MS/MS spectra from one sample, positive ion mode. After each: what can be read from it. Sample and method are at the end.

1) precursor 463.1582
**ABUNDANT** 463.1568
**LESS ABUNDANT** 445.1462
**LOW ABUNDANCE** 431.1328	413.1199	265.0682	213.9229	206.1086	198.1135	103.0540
Ion formula probably C21H28NaO10+. A better scan would help confirm this. (p = 0.76). Eluted at 378 s.
Fragment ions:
463.1568 C21H28NaO10+ (precursor)
445.1462 C21H26NaO9+ loss of H2O
265.0682 C11H14NaO6+
206.1086 C16H14+•
103.0540 C8H7+

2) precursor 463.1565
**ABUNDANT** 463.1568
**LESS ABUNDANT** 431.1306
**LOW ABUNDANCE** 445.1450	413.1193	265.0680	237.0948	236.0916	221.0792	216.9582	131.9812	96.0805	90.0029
Ion C21H28NaO10+, likely [M+Na]+ of C21H28O10; structure open. (p = 0.75). Eluted at 375 s.
Fragment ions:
463.1568 C21H28NaO10+ (precursor)
445.1450 C21H26NaO9+ loss of H2O
431.1306 C20H24NaO9+ loss of CH4O
265.0680 C11H14NaO6+

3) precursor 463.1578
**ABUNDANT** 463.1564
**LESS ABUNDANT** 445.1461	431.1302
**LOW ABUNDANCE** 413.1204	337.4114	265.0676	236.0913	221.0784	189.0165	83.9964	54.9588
Ion formula probably C21H28NaO10+. A better scan would help confirm this. (p = 0.76). Eluted at 376 s.
Fragment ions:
463.1564 C21H28NaO10+ (precursor)
445.1461 C21H26NaO9+ loss of H2O
431.1302 C20H24NaO9+ loss of CH4O
265.0676 C11H14NaO6+
221.0784 C10H14NaO4+
189.0165 C8H6NaO4+

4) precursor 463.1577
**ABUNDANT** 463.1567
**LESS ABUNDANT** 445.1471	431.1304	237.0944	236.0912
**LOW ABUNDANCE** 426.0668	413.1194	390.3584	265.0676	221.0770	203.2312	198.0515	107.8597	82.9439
Ion C21H28NaO10+, likely [M+Na]+ of C21H28O10; structure open. Eluted at 373 s.

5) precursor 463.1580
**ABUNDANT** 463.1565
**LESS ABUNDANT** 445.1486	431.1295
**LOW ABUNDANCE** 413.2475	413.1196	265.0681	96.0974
Ion formula probably C21H28NaO10+. A better scan would help confirm this. (p = 0.76). Eluted at 378 s.
Fragment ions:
463.1565 C21H28NaO10+ (precursor)
431.1295 C20H24NaO9+ loss of CH4O
265.0681 C11H14NaO6+

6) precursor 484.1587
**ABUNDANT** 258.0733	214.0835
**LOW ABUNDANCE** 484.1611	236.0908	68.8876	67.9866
Ion formula probably C23H27NNaO9+. This ion alone may not settle the call. (p = 0.66). Eluted at 375 s.
Fragment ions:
484.1611 C23H27NNaO9+ (precursor)
258.0733 C12H13NNaO4+
236.0908 C12H14NO4+
214.0835 C11H13NNaO2+

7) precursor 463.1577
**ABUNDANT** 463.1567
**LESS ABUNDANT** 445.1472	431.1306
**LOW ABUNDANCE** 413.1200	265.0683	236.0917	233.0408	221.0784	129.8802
Ion formula probably C21H28NaO10+. A better scan would help confirm this. (p = 0.76). Eluted at 372 s.
Fragment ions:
463.1567 C21H28NaO10+ (precursor)
445.1472 C21H26NaO9+ loss of H2O
431.1306 C20H24NaO9+ loss of CH4O
265.0683 C11H14NaO6+
233.0408 C10H10NaO5+
221.0784 C10H14NaO4+

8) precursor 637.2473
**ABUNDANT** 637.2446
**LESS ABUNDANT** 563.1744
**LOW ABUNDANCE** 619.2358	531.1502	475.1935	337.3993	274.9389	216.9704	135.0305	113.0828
Ion C29H42NaO14+, likely [M+Na]+ of C29H42O14; structure open. A better scan would help confirm this. (p = 0.90). Eluted at 372 s.
Fragment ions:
637.2446 C29H42NaO14+ (precursor)
619.2358 C29H40NaO13+ loss of H2O
563.1744 C25H32NaO13+ loss of C4H10O
475.1935 C23H32NaO9+

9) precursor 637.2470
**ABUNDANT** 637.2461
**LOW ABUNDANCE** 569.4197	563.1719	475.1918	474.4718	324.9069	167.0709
Ion formula probably C29H42NaO14+. (p = 0.69). Eluted at 373 s.
Chance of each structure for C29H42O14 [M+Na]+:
CC(C)=CCc1cc(C(=O)OCC2OC(OC3(CO)OC(CO)C(O)C3O)C(O)C(O)C2O)cc2c1OC(C(C)(C)O)C2: 0.09
COc1cc(CCC(C)O)cc(OC)c1OC(CO)C(O)c1cc(OC)c(OC2OC(CO)C(O)C(O)C2O)c(OC)c1: 0.04
not listed: 0.87
Fragment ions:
637.2461 C29H42NaO14+ (precursor)
563.1719 C25H32NaO13+ loss of C4H10O
475.1918 C23H32NaO9+
167.0709 C9H11O3+

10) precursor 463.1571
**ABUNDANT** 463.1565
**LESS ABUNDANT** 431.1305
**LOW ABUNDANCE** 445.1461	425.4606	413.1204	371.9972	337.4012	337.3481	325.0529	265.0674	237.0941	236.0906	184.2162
Ion C21H28NaO10+, likely [M+Na]+ of C21H28O10; structure open. (p = 0.73). Eluted at 376 s.
Fragment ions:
463.1565 C21H28NaO10+ (precursor)
445.1461 C21H26NaO9+ loss of H2O
431.1305 C20H24NaO9+ loss of CH4O
325.0529 C12H14NaO9+
265.0674 C11H14NaO6+

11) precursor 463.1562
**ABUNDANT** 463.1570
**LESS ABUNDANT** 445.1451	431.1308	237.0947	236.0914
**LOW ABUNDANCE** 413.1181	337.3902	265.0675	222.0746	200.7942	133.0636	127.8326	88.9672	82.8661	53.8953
Ion C21H28NaO10+, likely [M+Na]+ of C21H28O10; structure open. Eluted at 374 s.

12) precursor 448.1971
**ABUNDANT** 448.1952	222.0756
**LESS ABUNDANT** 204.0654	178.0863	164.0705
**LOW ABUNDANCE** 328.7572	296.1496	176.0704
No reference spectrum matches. Tentative formulas, best first: C23H30NO8+ (93% of fragment height). If C23H30NO8+: peaks explained: 296.1496 C15H22NO5+, 222.0756 C11H12NO4+, 204.0654 C11H10NO3+, 178.0863 C10H12NO2+, 176.0704 C10H10NO2+, 164.0705 C9H10NO2+. Eluted at 378 s.

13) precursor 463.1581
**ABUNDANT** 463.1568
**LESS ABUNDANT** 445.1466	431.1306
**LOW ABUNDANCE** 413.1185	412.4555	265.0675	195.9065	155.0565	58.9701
Ion formula probably C21H28NaO10+. A better scan would help confirm this. (p = 0.74). Eluted at 379 s.
Fragment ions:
463.1568 C21H28NaO10+ (precursor)
445.1466 C21H26NaO9+ loss of H2O
431.1306 C20H24NaO9+ loss of CH4O
265.0675 C11H14NaO6+

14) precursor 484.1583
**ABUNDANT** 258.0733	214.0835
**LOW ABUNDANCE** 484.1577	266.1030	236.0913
Ion C23H27NNaO9+, likely [M+Na]+ of C23H27NO9; structure open. This ion alone may not settle the call. (p = 0.72). Eluted at 374 s.
Fragment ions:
484.1577 C23H27NNaO9+ (precursor)
258.0733 C12H13NNaO4+
236.0913 C12H14NO4+
214.0835 C11H13NNaO2+

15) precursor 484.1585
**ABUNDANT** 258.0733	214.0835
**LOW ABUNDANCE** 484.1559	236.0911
Ion formula probably C23H27NNaO9+. This ion alone may not settle the call. (p = 0.67). Eluted at 375 s.
Fragment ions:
484.1559 C23H27NNaO9+ (precursor)
258.0733 C12H13NNaO4+
236.0911 C12H14NO4+
214.0835 C11H13NNaO2+

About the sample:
Organism or sample type: Olea europaea
MS platform: Orbitrap Fusion
Material: stem
Setting: botanical garden, adult live plants
Study: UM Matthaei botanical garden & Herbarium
